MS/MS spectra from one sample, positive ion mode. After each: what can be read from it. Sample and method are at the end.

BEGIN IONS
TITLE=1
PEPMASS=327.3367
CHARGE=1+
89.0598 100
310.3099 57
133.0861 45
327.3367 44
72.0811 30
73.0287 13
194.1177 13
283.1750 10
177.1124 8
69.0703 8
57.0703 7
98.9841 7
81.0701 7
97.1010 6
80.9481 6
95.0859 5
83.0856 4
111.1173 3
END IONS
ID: Ion C20H43N2O+, likely [M+H]+ of C20H42N2O; structure open. Some main peaks are unassigned, so the spectrum may be mixed. Elutes at 4.2 min.

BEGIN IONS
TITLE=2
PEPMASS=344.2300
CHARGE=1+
89.0598 100 C4H9O2+
133.0860 63 C6H13O3+
326.2698 28
106.0501 27
327.2018 25 C14H31O8+ (loss of NH3)
95.0856 24 C7H11+
238.2526 22
81.0701 21 C6H9+
83.0855 16 C6H11+
109.1011 16 C8H13+
69.0702 15 C5H9+
118.0496 14
177.1126 14 C8H17O4+ (loss of C6H17NO4)
67.0547 10 C5H7+
97.1013 7 C7H13+
123.1168 7 C9H15+
87.0444 5 C4H7O2+
57.0704 4 C4H9+
END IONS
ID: Best ion formula, uncertain: C14H34NO8+. This scan alone may not settle the call. Elutes at 4.2 min.

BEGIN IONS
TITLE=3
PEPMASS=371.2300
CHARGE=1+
89.0598 100 C4H9O2+
133.0860 45 C6H13O3+
73.0287 13 C3H5O2+
177.1121 12 C8H17O4+ (loss of C8H18O5)
327.2014 4 C14H31O8+ (loss of C2H4O)
109.0648 4
97.0647 3
80.9479 3
END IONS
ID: Likely Octaethylene glycol, OCCOCCOCCOCCOCCOCCOCCOCCO or a close isomer (C16H34O9, [M+H]+). Elutes at 4.3 min.
Ranked candidates for C16H34O9 [M+H]+: Octaethylene glycol, OCCOCCOCCOCCOCCOCCOCCOCCO (45%) | other (55%)

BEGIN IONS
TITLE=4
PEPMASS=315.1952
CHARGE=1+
187.1120 100 C13H15O+ (loss of C7H12O2)
315.1952 58 C20H27O3+ (precursor)
296.2943 53
149.0600 44 C9H9O2+ (loss of C11H18O)
97.1013 30 C7H13+
83.0857 28 C6H11+
69.0703 24 C5H9+
57.0704 22 C4H9+
297.2977 21
81.0700 16 C6H9+
76.0393 15
95.0856 14 C7H11+
55.0547 14 C4H7+
75.0444 13 C3H7O2+
227.1444 8 C16H19O+ (loss of C4H8O2)
71.0859 8 C5H11+
111.1168 8 C8H15+
269.1881 6
END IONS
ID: Ion C20H27O3+, likely [M+H]+ of C20H26O3; structure open. Elutes at 4.2 min.
Ranked candidates: CC(C)c1ccc2c(c1)C(=O)CC1C(C)(C(=O)O)CCCC21C as [M+H]+ (30%) | CC(C)c1ccc2c(c1)C(=O)CC1C(C)(OC=O)CCCC21C as [M+H]+ (15%) | CC(C)(O)c1ccc2c(c1)C(O)CC1C(C)(C(=O)O)CCCC21C as [M+H-H2O]+ (5%) | CC(C)c1ccc2c(c1)CC(=O)C1C(C)(C(=O)O)CCCC21C as [M+H]+ (4%) | other (46%)

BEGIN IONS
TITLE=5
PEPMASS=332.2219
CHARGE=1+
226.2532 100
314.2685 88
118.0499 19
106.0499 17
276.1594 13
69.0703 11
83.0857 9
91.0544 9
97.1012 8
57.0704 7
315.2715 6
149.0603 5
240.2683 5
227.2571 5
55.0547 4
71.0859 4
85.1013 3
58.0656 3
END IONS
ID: Best ion formula, uncertain: C20H30NO3+. This scan alone may not settle the call. Some main peaks are unassigned, so the spectrum may be mixed. Elutes at 4.2 min.

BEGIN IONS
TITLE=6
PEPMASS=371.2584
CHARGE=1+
121.0649 100 C8H9O+
89.0598 64
133.0861 34
147.0809 13 C10H11O+
73.0287 11 C3H5O2+
335.2144 8
201.1637 8 C15H21+ (loss of C9H14O3)
161.0962 7 C11H13O+
95.0857 7 C7H11+
173.0957 7 C12H13O+ (loss of C12H22O2)
135.0807 6 C9H11O+
219.1745 6 C15H23O+ (loss of C9H12O2)
81.0700 5 C6H9+
122.0681 5
177.1123 5
87.0440 4 C4H7O2+
END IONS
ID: Ion C24H35O3+, likely [M+H]+ of C24H34O3; structure open. Elutes at 4.2 min.
Ranked candidates for C24H34O3 [M+H]+: 3-Oxochola-1,4-dien-24-oic Acid, CC(CCC(=O)O)C1CCC2C3CCC4=CC(=O)C=CC4(C)C3CCC12C (26%) | other (74%)

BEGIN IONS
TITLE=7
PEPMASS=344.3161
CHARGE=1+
89.0598 100
133.0860 62
327.2011 31
177.1121 19
303.0988 16
95.0853 8 C7H11+
81.0701 7 C6H9+
67.0546 3
239.1489 3
END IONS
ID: Ion C20H42NO3+, likely [M+NH4]+ of C20H38O3; structure open. Elutes at 4.3 min.

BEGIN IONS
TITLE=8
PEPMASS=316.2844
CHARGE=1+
95.0856 100 C7H11+
81.0700 58 C6H9+
69.0702 52 C5H9+
67.0546 46 C5H7+
93.0700 43 C7H9+
135.1168 42 C10H15+ (loss of C8H23NO3)
109.1012 40 C8H13+
71.0495 38 C4H7O+
113.0961 34 C7H13O+
107.0857 28 C8H11+
85.1012 28 C6H13+
97.0650 22 C6H9O+
71.0859 21 C5H11+
121.1011 20 C9H13+ (loss of C9H25NO3)
79.0545 19 C6H7+
83.0859 17 C6H11+
57.0704 16 C4H9+
55.0547 16 C4H7+
END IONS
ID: Ion C18H38NO3+, likely [M+NH4]+ of C18H34O3; structure open. Elutes at 4.2 min.
Ranked candidates for C18H34O3 [M+NH4]+: FA 18:1+1O, CCCCCCCCC1OC1CCCCCCCC(=O)O (30%) | 10-Oxooctadecanoic acid, CCCCCCCCC(=O)CCCCCCCCC(=O)O (9%) | other (61%)

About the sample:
Source given for the study: environmental samples
MS platform: Q Exactive
Preparation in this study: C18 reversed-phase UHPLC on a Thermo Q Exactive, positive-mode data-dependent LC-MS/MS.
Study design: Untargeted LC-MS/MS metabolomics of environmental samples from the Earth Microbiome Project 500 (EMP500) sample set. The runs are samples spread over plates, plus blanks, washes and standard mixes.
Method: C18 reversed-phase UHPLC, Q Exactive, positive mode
Study: EMP 500 Metabolomics
